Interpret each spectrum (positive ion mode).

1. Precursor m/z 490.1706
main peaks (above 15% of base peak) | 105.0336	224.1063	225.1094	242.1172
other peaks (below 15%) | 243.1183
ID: Best ion formula, uncertain: C24H28NO10+. It comes off at 3.2 min.
Peak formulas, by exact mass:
105.0336 C7H5O+
224.1063 C15H14NO+
242.1172 C15H16NO2+

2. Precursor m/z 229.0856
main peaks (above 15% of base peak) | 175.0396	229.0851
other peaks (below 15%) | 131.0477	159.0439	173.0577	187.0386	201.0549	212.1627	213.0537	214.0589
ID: C14H13O3+; most likely C14H12O3 as [M+H]+. No structure assigned. Class: Coumarins and derivatives. It comes off at 3.7 min.
Peak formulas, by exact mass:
131.0477 C9H7O+ (C5H6O2 lost)
159.0439 C10H7O2+ (C4H6O lost)
175.0396 C10H7O3+ (C4H6 lost)
187.0386 C11H7O3+ (C3H6 lost)
201.0549 C12H9O3+ (C2H4 lost)
213.0537 C13H9O3+ (CH4 lost)
229.0851 C14H13O3+ (precursor)
Structure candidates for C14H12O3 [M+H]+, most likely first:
Seselin, CC1(C)C=Cc2c(ccc3ccc(=O)oc23)O1: 0.09
angenomalin, C=C(C)C1Cc2c(ccc3ccc(=O)oc23)O1: 0.07
something else: 0.84

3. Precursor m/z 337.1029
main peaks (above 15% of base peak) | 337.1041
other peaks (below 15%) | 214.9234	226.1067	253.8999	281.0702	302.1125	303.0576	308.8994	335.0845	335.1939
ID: Best ion formula, uncertain: C18H18NaO5+. This ion alone may not settle the call. It comes off at 3.9 min.

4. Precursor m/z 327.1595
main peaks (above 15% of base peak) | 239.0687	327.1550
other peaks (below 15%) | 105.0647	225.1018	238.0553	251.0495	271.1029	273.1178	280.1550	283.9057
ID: By mass alone: 105.0647 C3H9N2O2+. No confident formula. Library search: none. It comes off at 3.4 min.

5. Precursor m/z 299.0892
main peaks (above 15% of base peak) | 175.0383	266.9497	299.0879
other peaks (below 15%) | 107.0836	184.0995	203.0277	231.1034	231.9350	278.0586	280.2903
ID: Best ion formula, uncertain: C15H16NaO5+. This scan alone may not settle the call. It comes off at 3.6 min.

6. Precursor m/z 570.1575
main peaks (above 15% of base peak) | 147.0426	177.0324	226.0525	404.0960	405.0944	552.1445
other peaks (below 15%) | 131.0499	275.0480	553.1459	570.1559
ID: Mass differences fit H2O to 552.1445. Formula candidates: C32H28NO7S+ (75% of fragment height). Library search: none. It comes off at 3.4 min.

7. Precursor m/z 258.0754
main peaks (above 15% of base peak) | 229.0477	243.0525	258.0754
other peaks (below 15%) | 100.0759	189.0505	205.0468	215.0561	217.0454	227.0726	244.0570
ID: Best ion formula, uncertain: C14H12NO4+. This scan alone may not settle the call. It comes off at 3.7 min.
Peak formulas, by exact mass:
229.0477 C13H9O4+ (CH3N lost)
258.0754 C14H12NO4+ (precursor)

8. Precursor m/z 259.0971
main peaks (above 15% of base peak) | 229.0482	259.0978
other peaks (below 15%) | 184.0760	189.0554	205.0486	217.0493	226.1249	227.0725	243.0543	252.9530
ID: Composition C15H15O4+; not identified further. It comes off at 3.8 min.

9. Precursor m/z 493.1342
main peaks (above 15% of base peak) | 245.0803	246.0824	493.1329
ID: Best ion formula, uncertain: C23H25O12+. It comes off at 3.7 min.
Peak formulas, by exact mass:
245.0803 C14H13O4+
493.1329 C23H25O12+ (precursor)

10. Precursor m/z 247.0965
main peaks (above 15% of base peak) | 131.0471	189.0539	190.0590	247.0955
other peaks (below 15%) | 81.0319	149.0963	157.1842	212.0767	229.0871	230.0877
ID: C14H15O4+; most likely C14H14O4 as [M+H]+. No structure assigned. This scan alone may not settle the call. It comes off at 3.8 min.
Peak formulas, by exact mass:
81.0319 C5H5O+ (C9H10O3 lost)
149.0963 C10H13O+ (C4H2O3 lost)
189.0539 C11H9O3+ (C3H6O lost)
229.0871 C14H13O3+ (H2O lost)
247.0955 C14H15O4+ (precursor)
Structure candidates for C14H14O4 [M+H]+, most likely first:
Diallyl phthalate, C=CCOC(=O)c1ccccc1C(=O)OCC=C: 0.09
7-methoxy-8-(3-oxobutyl)chromen-2-one, COc1ccc2ccc(=O)oc2c1CCC(C)=O: 0.07
something else: 0.84

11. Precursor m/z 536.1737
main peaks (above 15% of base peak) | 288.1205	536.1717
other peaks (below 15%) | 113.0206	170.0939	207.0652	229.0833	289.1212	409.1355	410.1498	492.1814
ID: Best ion formula, uncertain: C23H31NNaO12+. It comes off at 3.3 min.
Peak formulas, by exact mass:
113.0206 C3H6NaO3+
170.0939 C10H13NNa+
207.0652 C11H11O4+
409.1355 C16H25O12+ (C7H6NNa lost)
492.1814 C22H31NNaO10+ (CO2 lost)
536.1717 C23H31NNaO12+ (precursor)

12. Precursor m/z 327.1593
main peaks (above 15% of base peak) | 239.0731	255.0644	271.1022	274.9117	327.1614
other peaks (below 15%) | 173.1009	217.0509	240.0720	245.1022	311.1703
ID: Best ion formula, uncertain: C20H23O4+. It comes off at 3.4 min.

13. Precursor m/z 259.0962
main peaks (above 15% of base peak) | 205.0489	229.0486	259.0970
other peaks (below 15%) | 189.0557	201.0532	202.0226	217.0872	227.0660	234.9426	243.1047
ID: Composition C15H15O4+; not identified further. It comes off at 3.2 min.

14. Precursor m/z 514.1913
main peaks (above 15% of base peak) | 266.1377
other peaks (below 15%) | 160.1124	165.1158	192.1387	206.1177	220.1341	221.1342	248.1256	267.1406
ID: Best ion formula, uncertain: C23H32NO12+. This ion alone may not settle the call. It comes off at 3.3 min.
Peak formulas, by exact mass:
160.1124 C11H14N+
192.1387 C12H18NO+
206.1177 C12H16NO2+
220.1341 C13H18NO2+
266.1377 C14H20NO4+

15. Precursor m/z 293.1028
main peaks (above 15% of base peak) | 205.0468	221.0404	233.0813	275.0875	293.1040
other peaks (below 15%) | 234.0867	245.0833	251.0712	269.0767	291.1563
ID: C15H17O6+; most likely C15H16O6 as [M+H]+. No structure assigned. It comes off at 3.4 min.

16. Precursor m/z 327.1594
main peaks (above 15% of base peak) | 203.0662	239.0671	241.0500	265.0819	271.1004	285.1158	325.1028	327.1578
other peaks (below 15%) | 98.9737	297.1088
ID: Best ion formula, uncertain: C20H23O4+. Much of the strong signal is not assigned to this ion. It comes off at 3.5 min.

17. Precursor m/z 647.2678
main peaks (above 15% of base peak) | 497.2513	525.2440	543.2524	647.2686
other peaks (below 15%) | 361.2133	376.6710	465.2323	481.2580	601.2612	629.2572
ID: Best ion formula, uncertain: C31H44NaO13+. It comes off at 3.6 min.
Peak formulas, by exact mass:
543.2524 C28H40NaO9+ (C3H4O4 lost)
601.2612 C30H42NaO11+ (CH2O2 lost)
629.2572 C31H42NaO12+ (H2O lost)
647.2686 C31H44NaO13+ (precursor)

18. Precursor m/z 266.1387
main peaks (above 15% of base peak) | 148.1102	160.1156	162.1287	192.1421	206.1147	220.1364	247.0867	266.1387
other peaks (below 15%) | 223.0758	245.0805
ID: Composition C14H20NO4+; not identified further. It comes off at 3.4 min.

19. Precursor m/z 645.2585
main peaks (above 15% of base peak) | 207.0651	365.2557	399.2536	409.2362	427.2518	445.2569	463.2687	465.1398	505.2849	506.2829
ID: C30H45O13S+; most likely C30H44O13S as [M+H]+. No structure assigned. This scan alone may not settle the call. It comes off at 3.3 min.
Peak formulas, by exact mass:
207.0651 C11H11O4+
365.2557 C18H37O7+

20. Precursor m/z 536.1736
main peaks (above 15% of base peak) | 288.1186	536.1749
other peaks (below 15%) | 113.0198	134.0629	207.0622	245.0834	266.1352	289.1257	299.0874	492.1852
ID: Best ion formula, uncertain: C23H31NNaO12+. This scan alone may not settle the call. It comes off at 3.4 min.
Peak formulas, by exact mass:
113.0198 C3H6NaO3+
207.0622 C9H12NaO4+
266.1352 C12H21NNaO4+
288.1186 C14H19NNaO4+
299.0874 C15H16NaO5+
492.1852 C22H31NNaO10+ (CO2 lost)
536.1749 C23H31NNaO12+ (precursor)

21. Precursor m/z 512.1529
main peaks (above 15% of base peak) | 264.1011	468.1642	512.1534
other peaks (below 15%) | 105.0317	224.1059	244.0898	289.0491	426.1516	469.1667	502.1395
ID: C24H27NNaO10+; most likely C24H27NO10 as [M+Na]+. No structure assigned. This scan alone may not settle the call. It comes off at 3.2 min.
Peak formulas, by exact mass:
105.0317 C5H6NaO+
289.0491 C16H10NaO4+
426.1516 C21H25NNaO7+ (C3H2O3 lost)
468.1642 C23H27NNaO8+ (CO2 lost)
512.1534 C24H27NNaO10+ (precursor)

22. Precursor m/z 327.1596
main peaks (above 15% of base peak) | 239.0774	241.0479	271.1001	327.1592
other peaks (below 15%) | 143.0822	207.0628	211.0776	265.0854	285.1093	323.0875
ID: Best ion formula, uncertain: C20H23O4+. It comes off at 3.4 min.

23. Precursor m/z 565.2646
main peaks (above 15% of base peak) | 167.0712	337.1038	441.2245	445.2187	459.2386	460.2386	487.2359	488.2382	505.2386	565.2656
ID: Best ion formula, uncertain: C29H41O11+. It comes off at 3.6 min.
Peak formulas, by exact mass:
167.0712 C9H11O3+
441.2245 C26H33O6+ (C3H8O5 lost)
445.2187 C25H33O7+ (C4H8O4 lost)
459.2386 C26H35O7+ (C3H6O4 lost)
487.2359 C27H35O8+ (C2H6O3 lost)
505.2386 C27H37O9+ (C2H4O2 lost)
565.2656 C29H41O11+ (precursor)

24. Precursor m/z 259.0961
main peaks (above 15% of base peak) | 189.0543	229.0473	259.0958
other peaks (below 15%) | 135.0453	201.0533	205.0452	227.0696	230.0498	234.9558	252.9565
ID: Composition C15H15O4+; not identified further. It comes off at 3.2 min.

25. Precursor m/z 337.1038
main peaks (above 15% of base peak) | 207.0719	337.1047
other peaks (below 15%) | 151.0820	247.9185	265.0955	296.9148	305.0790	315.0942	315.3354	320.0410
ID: Best ion formula, uncertain: C20H17O5+. This scan alone may not settle the call. It comes off at 3.2 min.

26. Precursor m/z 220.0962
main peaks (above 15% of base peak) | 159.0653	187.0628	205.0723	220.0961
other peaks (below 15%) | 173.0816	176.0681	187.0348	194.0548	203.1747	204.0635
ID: Composition C12H14NO3+; not identified further. This scan alone may not settle the call. It comes off at 3.9 min.

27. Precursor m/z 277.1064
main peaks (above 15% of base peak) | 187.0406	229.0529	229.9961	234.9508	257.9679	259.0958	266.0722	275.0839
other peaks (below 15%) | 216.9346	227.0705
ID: Best ion formula, uncertain: C15H17O5+. It comes off at 3.5 min.

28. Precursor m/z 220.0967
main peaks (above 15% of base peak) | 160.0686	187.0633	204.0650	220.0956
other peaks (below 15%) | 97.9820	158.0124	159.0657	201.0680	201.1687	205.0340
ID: Best ion formula, uncertain: C12H14NO3+. It comes off at 3.9 min.

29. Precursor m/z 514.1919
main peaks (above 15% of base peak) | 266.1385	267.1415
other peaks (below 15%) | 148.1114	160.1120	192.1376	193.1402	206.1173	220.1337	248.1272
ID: Best ion formula, uncertain: C23H32NO12+. This ion alone may not settle the call. It comes off at 3.3 min.
Peak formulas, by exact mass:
148.1114 C10H14N+
160.1120 C11H14N+
192.1376 C12H18NO+
206.1173 C12H16NO2+
220.1337 C13H18NO2+
266.1385 C14H20NO4+

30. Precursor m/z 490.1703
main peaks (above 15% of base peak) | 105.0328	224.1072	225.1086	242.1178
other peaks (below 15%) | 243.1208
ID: Best ion formula, uncertain: C24H28NO10+. It comes off at 3.1 min.
Peak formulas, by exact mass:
105.0328 C7H5O+
224.1072 C15H14NO+
242.1178 C15H16NO2+

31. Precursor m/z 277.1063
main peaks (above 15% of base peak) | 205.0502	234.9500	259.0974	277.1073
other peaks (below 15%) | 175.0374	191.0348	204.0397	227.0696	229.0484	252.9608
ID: C15H17O5+; most likely C15H16O5 as [M+H]+. No structure assigned. It comes off at 3.7 min.
Peak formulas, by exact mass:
175.0374 C10H7O3+ (C5H10O2 lost)
191.0348 C10H7O4+ (C5H10O lost)
205.0502 C11H9O4+ (C4H8O lost)
227.0696 C14H11O3+ (CH6O2 lost)
229.0484 C13H9O4+ (C2H8O lost)
259.0974 C15H15O4+ (H2O lost)
277.1073 C15H17O5+ (precursor)
Structure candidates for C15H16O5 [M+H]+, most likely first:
Methoxy rutaretin, COc1c2c(cc3ccc(=O)oc13)CC(C(C)(C)O)O2: 0.06
COc1c2c(cc3occc(=O)c13)OC(C(C)(C)O)C2 (in silico): 0.05
COc1c2c(cc3oc(=O)ccc13)OC(C(C)(C)O)C2: 0.04
something else: 0.85

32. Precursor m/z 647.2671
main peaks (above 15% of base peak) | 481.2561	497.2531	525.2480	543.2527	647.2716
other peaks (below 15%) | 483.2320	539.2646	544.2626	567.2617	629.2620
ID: Best ion formula, uncertain: C31H44NaO13+. It comes off at 3.6 min.
Peak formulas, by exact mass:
483.2320 C26H36NaO7+ (C5H8O6 lost)
539.2646 C29H40NaO8+ (C2H4O5 lost)
543.2527 C28H40NaO9+ (C3H4O4 lost)
647.2716 C31H44NaO13+ (precursor)

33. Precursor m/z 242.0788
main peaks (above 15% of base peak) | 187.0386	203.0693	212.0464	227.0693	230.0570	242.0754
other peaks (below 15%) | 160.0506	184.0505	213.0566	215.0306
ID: Best ion formula, uncertain: C12H13NNaO3+. This scan alone may not settle the call. It comes off at 3.9 min.
Peak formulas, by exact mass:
187.0386 C11H7O3+ (CH6NNa lost)
242.0754 C12H13NNaO3+ (precursor)

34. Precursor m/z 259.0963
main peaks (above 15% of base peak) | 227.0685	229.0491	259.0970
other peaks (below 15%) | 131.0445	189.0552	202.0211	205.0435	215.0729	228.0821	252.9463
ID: Composition C15H15O4+; not identified further. It comes off at 3.2 min.

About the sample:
Source: Citrus sinensis
Mass spectrometer: maXis 4G
Preparation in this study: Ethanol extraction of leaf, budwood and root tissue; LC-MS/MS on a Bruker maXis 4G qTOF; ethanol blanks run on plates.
Sample: disease rating: 5; health: Sick; strain: Hamlin scion; genotype: rootstock Swingle; material: Roots; extract: ethanol; setting: orchard grove
Dataset: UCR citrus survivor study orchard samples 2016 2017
